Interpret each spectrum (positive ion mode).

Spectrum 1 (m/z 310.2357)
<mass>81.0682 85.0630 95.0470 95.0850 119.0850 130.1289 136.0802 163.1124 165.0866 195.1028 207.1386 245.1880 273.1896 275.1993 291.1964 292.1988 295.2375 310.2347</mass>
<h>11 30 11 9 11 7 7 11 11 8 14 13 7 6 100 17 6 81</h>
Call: Ion formula C16H33NNaO3+; adduct and structure open. This ion alone may not settle the call. Eluted at 5.1 min.

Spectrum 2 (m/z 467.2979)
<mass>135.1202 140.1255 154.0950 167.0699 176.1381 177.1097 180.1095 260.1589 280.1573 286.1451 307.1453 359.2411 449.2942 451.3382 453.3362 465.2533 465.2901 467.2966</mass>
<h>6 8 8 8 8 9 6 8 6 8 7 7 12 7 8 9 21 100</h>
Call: By mass alone: 167.0699 C9H11O3+. Eluted at 5.2 min.

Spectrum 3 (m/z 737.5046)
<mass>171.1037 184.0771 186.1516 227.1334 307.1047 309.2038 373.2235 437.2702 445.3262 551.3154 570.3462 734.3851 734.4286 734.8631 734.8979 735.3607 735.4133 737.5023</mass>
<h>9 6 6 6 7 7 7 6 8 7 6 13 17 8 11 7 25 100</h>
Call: Ion formula probably C36H74NaO13+. This ion alone may not settle the call. Eluted at 5.4 min.
